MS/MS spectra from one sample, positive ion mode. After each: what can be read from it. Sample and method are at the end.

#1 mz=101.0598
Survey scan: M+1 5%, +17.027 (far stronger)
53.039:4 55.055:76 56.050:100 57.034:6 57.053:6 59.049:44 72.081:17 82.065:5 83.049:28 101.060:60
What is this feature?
Likely formula C5H8O2 ([M+H]+, ion C5H9O2+). tR 929 s. Energy setting: 53.
Peak formulas, by exact mass: 101.060 C5H9O2+ (precursor) | 83.049 C5H7O+ (H2O lost) | 59.049 C3H7O+ (C2H2O lost) | 57.034 C3H5O+ (C2H4O lost) | 55.055 C4H7+ (CH2O2 lost) | 53.039 C4H5+ (CH4O2 lost)
Possible structures for C5H8O2 [M+H]+ (probability): 5-valerolactone, O=C1CCCCO1 0.49 | 4-pentenoic acid, C=CCCC(=O)O 0.05 | Gamma-Valerolactone, CC1CCC(=O)O1 0.05 | Glutaraldehyde, O=CCCCC=O 0.03 | something else 0.38

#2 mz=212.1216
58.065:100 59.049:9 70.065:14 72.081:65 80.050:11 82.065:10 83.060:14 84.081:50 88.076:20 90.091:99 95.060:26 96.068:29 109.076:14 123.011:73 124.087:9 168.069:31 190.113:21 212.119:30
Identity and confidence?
Fragments with one fitting formula: 124.087 C6H10N3+, 109.076 C6H9N2+, 95.060 C5H7N2+, 84.081 C5H10N+, 83.060 C4H7N2+, 82.065 C5H8N+, 80.050 C5H6N+, 72.081 C4H10N+, 70.065 C4H8N+, 58.065 C3H8N+. Commonly read as 84.081 (lysine or pipecolate immonium), though other structures fit. No confident formula. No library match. The spectrum may be mixed. tR 926 s. Energy setting: 53.

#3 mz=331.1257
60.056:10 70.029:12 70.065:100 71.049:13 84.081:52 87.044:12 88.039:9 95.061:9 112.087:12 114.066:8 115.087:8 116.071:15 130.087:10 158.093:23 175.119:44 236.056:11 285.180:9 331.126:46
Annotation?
Formula candidates: C12H19N4O7+ (96% of fragment height). The first would be C12H18N4O7 as [M+H]+. Assuming C12H19N4O7+: assigned ions: 236.056 C11H10NO5+, 175.119 C6H15N4O2+, 158.093 C6H12N3O2+, 130.087 C6H12NO2+, 116.071 C5H10NO2+, 115.087 C5H11N2O+, 114.066 C4H8N3O+, 112.087 C5H10N3+, 95.061 C5H7N2+, 88.039 C3H6NO2+, 87.044 C4H7O2+, 84.081 C5H10N+, 71.049 C4H7O+, 70.065 C4H8N+, 70.029 C3H4NO+. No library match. The spectrum may be mixed. tR 931 s. Energy setting: 53.

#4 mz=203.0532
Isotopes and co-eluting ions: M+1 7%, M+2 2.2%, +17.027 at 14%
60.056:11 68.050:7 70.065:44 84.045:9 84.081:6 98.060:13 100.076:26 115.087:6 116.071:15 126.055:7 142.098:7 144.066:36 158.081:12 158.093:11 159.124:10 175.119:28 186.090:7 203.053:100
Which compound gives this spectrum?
Fragments with one fitting formula: 126.055 C6H8NO2+, 98.060 C5H8NO+, 84.045 C4H6NO+, 68.050 C4H6N+. Commonly read as 84.045 (glutamate or glutamine fragment), though other structures fit. No confident formula. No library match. tR 926 s. Energy setting: 53.

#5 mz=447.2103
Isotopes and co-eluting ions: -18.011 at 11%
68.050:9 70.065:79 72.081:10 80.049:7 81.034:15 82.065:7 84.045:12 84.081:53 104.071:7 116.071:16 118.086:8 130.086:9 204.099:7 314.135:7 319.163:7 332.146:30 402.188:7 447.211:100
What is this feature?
Fragments with one fitting formula: 130.086 C6H12NO2+, 118.086 C5H12NO2+, 116.071 C5H10NO2+, 104.071 C4H10NO2+, 84.081 C5H10N+, 84.045 C4H6NO+, 82.065 C5H8N+, 81.034 C5H5O+, 80.049 C5H6N+, 72.081 C4H10N+, 70.065 C4H8N+, 68.050 C4H6N+. Commonly read as 84.081 (lysine or pipecolate immonium), 84.045 (glutamate or glutamine fragment), 70.065 (proline immonium), though other structures fit. Formula candidates: C18H31N4O9+ (100% of fragment height). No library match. tR 931 s. Energy setting: 53.

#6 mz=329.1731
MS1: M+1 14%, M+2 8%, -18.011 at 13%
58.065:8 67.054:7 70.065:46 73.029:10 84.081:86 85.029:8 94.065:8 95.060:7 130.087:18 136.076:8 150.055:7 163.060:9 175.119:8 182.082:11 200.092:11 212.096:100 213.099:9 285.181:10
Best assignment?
Fragments with one fitting formula: 136.076 C8H10NO+, 130.087 C6H12NO2+, 95.060 C5H7N2+, 94.065 C6H8N+, 85.029 C4H5O2+, 84.081 C5H10N+, 73.029 C3H5O2+, 70.065 C4H8N+, 67.054 C5H7+, 58.065 C3H8N+. Commonly read as 84.081 (lysine or pipecolate immonium), 70.065 (proline immonium), though other structures fit. No confident formula. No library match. tR 930 s. Energy setting: 53.

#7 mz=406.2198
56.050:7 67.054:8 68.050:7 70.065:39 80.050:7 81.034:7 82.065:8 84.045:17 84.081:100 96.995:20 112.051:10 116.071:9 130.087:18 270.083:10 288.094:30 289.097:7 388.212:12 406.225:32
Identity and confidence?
Fragments with one fitting formula: 130.087 C6H12NO2+, 116.071 C5H10NO2+, 112.051 C4H6N3O+, 84.081 C5H10N+, 84.045 C4H6NO+, 82.065 C5H8N+, 81.034 C5H5O+, 80.050 C5H6N+, 70.065 C4H8N+, 68.050 C4H6N+, 67.054 C5H7+, 56.050 C3H6N+. Commonly read as 84.081 (lysine or pipecolate immonium), 84.045 (glutamate or glutamine fragment), 70.065 (proline immonium), though other structures fit. Formula candidates: C18H36N3O3S2+ (80% of fragment height). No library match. The spectrum may be mixed. tR 931 s. Energy setting: 53.

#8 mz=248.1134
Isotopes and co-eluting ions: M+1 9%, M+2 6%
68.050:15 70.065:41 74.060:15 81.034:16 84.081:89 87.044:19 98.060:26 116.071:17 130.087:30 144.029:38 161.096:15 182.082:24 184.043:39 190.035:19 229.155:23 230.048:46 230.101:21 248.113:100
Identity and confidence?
Tentative composition C10H18NO6+. tR 926 s. Energy setting: 53.
Peak formulas, by exact mass: 248.113 C10H18NO6+ (precursor) | 190.035 C6H8NO6+ (C4H10 lost) | 182.082 C9H12NO3+ (CH6O3 lost) | 144.029 C5H6NO4+ | 130.087 C6H12NO2+ | 116.071 C5H10NO2+ | 98.060 C5H8NO+ | 87.044 C4H7O2+ | 84.081 C5H10N+ | 81.034 C5H5O+ | 74.060 C3H8NO+ | 70.065 C4H8N+ | 68.050 C4H6N+

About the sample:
Organism listed for the study: Mus musculus
MS platform: Thermo Q Exactive Orbitrap
Run details: chromatography: HILIC; Merck SeQuant ZIC-pHILIC (150 x 2.1mm,5um); material: Feces
Study: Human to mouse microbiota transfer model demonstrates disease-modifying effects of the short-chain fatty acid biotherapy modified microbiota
